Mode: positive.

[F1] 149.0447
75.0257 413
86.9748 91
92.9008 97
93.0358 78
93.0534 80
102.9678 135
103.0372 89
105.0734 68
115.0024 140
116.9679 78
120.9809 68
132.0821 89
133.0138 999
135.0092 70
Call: The ion is C5H9O5+. This scan alone may not settle the call. (p = 0.92). Retention time: 175 s.

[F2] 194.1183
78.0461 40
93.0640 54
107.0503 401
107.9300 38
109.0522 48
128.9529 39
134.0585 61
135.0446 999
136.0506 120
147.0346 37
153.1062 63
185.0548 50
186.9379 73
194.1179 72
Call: Precursor loses C3H9N to 135.0446. The ion is C11H16NO2+. This scan alone may not settle the call. (p = 0.98). Retention time: 192 s.
Candidates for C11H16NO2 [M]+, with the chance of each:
- (4-carboxyphenyl)methyl-trimethylazanium, C[N+](C)(C)Cc1ccc(C(=O)O)cc1 (0.24)
- other (0.76)

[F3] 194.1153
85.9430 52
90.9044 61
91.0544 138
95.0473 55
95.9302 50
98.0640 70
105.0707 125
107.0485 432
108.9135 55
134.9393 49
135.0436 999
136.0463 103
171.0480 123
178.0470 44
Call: No confident match or formula. Retention time: 214 s.

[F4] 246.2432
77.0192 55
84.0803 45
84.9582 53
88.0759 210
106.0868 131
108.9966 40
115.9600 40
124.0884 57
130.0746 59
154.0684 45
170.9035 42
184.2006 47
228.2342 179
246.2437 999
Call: Likely formula C14H31NO2 ([M+H]+, ion C14H32NO2+). Retention time: 216 s.

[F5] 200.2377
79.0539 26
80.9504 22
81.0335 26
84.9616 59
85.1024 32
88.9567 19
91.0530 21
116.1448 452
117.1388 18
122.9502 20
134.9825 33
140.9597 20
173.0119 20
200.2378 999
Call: The ion is C13H30N+. This scan alone may not settle the call. Retention time: 229 s.

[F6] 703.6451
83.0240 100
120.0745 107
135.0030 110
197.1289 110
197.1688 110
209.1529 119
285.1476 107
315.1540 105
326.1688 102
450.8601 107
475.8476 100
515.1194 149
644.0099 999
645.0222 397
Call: Small ions: 83.0240 C3H3N2O+. Retention time: 233 s.

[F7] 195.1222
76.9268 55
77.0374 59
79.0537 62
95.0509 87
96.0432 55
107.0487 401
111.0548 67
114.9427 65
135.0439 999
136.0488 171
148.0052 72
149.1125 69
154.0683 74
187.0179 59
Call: The ion is C11H16NO2+. What was isolated is the M+1 isotope of that ion. (p = 0.94). Retention time: 248 s.

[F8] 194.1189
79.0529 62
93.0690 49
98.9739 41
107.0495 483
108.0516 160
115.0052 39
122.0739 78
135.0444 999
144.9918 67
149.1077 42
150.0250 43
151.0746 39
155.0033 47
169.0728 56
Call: Precursor loses C3H9N to 135.0444. Tentative composition C11H16NO2+. This scan alone may not settle the call. (p = 0.85). Retention time: 253 s.

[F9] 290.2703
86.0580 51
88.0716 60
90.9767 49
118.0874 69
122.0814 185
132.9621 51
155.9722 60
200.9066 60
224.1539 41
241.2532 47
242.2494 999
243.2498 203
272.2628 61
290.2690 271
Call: The ion is C16H36NO3+. This scan alone may not settle the call. Retention time: 267 s.

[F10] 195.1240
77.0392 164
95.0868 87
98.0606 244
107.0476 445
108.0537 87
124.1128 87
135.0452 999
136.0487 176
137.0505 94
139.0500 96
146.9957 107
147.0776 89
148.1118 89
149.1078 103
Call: Small ions: 148.1118 C10H14N+, 124.1128 C8H14N+, 98.0606 C5H8NO+. Retention time: 277 s.

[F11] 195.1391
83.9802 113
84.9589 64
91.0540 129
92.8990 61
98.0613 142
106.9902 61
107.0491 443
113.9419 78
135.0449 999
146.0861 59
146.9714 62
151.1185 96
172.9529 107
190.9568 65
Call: Tentative composition C12H19O2+. This scan alone may not settle the call. Much of the strong signal is not assigned to this ion. Retention time: 278 s.

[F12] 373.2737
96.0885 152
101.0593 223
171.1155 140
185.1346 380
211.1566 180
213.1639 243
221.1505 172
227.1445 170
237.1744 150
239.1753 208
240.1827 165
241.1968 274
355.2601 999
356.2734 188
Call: Tentative composition C24H37O3+. Much of the strong signal is not assigned to this ion. Retention time: 291 s.

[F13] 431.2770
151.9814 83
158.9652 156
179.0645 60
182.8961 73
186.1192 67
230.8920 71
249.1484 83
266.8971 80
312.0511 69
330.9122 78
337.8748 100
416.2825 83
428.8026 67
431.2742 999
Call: The ion is C24H40NaO5+. This scan alone may not settle the call. Retention time: 292 s.

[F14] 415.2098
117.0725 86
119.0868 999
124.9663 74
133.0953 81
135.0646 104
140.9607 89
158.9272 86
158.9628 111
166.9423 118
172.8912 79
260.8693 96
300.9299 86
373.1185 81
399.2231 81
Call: The ion is C24H31O6+. This scan alone may not settle the call. Retention time: 331 s.

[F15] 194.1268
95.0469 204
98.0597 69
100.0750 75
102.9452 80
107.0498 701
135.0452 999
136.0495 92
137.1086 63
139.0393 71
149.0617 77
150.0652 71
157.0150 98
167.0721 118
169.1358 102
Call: Unassigned. Retention time: 335 s.

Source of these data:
MS platform: maXis
Run details: method: polar C18 reverse phase, positive ESI, maXis Q-ToF; run type: blank
Dataset: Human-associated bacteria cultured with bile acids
